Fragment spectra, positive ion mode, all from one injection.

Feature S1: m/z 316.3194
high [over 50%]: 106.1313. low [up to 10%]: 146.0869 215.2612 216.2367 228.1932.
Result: Tentative composition C19H42NO2+. A better scan would help confirm this. Much of the strong signal is not assigned to this ion. RT 11.3 min.

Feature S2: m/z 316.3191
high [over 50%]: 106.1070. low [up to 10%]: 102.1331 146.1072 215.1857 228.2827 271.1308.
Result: Tentative composition C19H42NO2+. A better scan would help confirm this. Much of the strong signal is not assigned to this ion. RT 11.3 min.

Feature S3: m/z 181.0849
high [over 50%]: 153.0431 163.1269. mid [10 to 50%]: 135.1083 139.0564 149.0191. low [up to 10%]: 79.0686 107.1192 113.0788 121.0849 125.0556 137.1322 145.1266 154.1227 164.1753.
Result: Tentative composition C10H13O3+. A better scan would help confirm this. Much of the strong signal is not assigned to this ion. RT 11.3 min.

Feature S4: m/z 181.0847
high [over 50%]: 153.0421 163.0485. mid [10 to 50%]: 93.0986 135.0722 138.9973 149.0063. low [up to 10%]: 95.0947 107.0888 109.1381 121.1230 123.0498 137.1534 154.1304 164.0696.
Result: Tentative composition C10H13O3+. A better scan would help confirm this. Much of the strong signal is not assigned to this ion. RT 11.2 min.

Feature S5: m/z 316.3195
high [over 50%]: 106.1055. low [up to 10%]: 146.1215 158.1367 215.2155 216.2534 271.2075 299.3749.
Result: Tentative composition C19H42NO2+. A better scan would help confirm this. Much of the strong signal is not assigned to this ion. RT 11.3 min.

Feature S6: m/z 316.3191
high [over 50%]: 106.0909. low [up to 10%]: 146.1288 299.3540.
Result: Tentative composition C19H42NO2+. A better scan would help confirm this. Much of the strong signal is not assigned to this ion. RT 11.2 min.

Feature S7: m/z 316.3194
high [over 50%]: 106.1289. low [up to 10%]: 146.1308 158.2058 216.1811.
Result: Tentative composition C19H42NO2+. A better scan would help confirm this. Much of the strong signal is not assigned to this ion. RT 11.4 min.

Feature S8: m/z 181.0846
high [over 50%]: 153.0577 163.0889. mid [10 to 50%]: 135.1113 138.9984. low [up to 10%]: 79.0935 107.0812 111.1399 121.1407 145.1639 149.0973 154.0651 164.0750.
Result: Tentative composition C10H13O3+. A better scan would help confirm this. Much of the strong signal is not assigned to this ion. RT 11.2 min.

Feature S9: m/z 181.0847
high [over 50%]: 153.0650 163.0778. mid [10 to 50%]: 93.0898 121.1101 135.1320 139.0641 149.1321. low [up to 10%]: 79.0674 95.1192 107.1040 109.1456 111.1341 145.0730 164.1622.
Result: Tentative composition C10H13O3+. A better scan would help confirm this. Much of the strong signal is not assigned to this ion. RT 11.3 min.

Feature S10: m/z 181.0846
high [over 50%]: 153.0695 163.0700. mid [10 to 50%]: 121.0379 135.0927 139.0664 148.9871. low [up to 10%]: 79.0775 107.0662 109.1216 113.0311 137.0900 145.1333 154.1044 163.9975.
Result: Tentative composition C10H13O3+. A better scan would help confirm this. Much of the strong signal is not assigned to this ion. RT 11.2 min.

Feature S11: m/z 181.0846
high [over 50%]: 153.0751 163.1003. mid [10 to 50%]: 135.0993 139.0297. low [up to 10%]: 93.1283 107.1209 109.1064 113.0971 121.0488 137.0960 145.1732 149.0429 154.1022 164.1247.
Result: Tentative composition C10H13O3+. A better scan would help confirm this. Much of the strong signal is not assigned to this ion. RT 11.2 min.

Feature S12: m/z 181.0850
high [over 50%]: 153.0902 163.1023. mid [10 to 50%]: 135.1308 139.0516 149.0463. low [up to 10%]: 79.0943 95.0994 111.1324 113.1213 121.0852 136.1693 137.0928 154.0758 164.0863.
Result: Tentative composition C10H13O3+. A better scan would help confirm this. Much of the strong signal is not assigned to this ion. RT 11.3 min.

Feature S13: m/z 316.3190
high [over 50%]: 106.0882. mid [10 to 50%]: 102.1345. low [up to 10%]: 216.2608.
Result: Tentative composition C19H42NO2+. A better scan would help confirm this. Much of the strong signal is not assigned to this ion. RT 11.3 min.

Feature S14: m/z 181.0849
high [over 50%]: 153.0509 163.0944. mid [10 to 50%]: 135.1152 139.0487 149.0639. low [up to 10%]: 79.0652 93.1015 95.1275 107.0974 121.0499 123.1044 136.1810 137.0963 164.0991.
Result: Tentative composition C10H13O3+. A better scan would help confirm this. Much of the strong signal is not assigned to this ion. RT 11.4 min.

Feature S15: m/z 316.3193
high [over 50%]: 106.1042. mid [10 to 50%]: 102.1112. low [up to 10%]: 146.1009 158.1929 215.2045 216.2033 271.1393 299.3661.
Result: Tentative composition C19H42NO2+. A better scan would help confirm this. Much of the strong signal is not assigned to this ion. RT 11.3 min.

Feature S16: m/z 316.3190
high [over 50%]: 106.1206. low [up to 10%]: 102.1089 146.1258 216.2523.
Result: Tentative composition C19H42NO2+. A better scan would help confirm this. Much of the strong signal is not assigned to this ion. RT 11.3 min.

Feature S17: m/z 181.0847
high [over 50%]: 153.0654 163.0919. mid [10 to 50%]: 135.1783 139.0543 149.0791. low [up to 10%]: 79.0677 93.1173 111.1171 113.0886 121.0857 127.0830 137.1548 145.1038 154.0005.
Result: Tentative composition C10H13O3+. A better scan would help confirm this. Much of the strong signal is not assigned to this ion. RT 11.3 min.

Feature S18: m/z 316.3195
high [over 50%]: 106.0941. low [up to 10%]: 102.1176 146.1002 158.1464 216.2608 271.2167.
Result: Tentative composition C19H42NO2+. A better scan would help confirm this. Much of the strong signal is not assigned to this ion. RT 11.4 min.

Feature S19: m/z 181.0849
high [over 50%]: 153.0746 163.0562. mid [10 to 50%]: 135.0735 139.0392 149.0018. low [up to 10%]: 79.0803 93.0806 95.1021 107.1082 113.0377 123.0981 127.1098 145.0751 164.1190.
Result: Tentative composition C10H13O3+. A better scan would help confirm this. Much of the strong signal is not assigned to this ion. RT 11.3 min.

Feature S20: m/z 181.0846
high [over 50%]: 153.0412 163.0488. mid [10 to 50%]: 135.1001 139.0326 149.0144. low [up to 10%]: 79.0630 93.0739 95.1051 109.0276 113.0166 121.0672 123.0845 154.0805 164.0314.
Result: Tentative composition C10H13O3+. A better scan would help confirm this. Much of the strong signal is not assigned to this ion. RT 11.2 min.

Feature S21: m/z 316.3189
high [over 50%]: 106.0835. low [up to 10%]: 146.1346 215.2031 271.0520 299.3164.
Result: Tentative composition C19H42NO2+. A better scan would help confirm this. Much of the strong signal is not assigned to this ion. RT 11.2 min.

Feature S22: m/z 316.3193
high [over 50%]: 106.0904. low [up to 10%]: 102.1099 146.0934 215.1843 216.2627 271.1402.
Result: Tentative composition C19H42NO2+. Much of the strong signal is not assigned to this ion. RT 11.3 min.

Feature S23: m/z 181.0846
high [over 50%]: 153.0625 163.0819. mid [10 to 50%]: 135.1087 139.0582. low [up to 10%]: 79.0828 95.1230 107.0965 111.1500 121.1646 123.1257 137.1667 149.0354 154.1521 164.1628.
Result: Tentative composition C10H13O3+. A better scan would help confirm this. Much of the strong signal is not assigned to this ion. RT 11.2 min.

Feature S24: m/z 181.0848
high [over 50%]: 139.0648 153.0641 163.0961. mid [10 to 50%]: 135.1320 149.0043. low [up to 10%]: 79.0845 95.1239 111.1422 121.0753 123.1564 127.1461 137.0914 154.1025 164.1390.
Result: Tentative composition C10H13O3+. A better scan would help confirm this. Much of the strong signal is not assigned to this ion. RT 11.3 min.

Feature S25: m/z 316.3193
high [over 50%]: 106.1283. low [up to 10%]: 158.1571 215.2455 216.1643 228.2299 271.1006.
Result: Tentative composition C19H42NO2+. A better scan would help confirm this. Much of the strong signal is not assigned to this ion. RT 11.4 min.

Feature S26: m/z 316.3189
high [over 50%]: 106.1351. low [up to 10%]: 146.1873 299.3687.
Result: Tentative composition C19H42NO2+. A better scan would help confirm this. Much of the strong signal is not assigned to this ion. RT 11.2 min.

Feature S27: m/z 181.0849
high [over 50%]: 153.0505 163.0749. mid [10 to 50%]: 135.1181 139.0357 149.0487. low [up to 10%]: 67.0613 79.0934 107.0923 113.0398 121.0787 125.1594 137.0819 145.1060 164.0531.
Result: Tentative composition C10H13O3+. A better scan would help confirm this. Much of the strong signal is not assigned to this ion. RT 11.4 min.

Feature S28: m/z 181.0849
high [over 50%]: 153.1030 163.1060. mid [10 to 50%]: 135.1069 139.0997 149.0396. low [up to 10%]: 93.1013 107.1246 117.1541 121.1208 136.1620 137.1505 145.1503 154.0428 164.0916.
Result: Tentative composition C10H13O3+. A better scan would help confirm this. Much of the strong signal is not assigned to this ion. RT 11.3 min.

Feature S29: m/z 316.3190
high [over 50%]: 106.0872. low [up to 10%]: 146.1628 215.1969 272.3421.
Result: Tentative composition C19H42NO2+. A better scan would help confirm this. Confidence 0.72. RT 11.2 min.

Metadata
Species: Homo sapiens
MS platform: LTQ Orbitrap Velos (Thermo Scientific)
Preparation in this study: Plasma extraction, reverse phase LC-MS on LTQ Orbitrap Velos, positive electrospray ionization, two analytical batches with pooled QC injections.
Material: maternal plasma
Dataset: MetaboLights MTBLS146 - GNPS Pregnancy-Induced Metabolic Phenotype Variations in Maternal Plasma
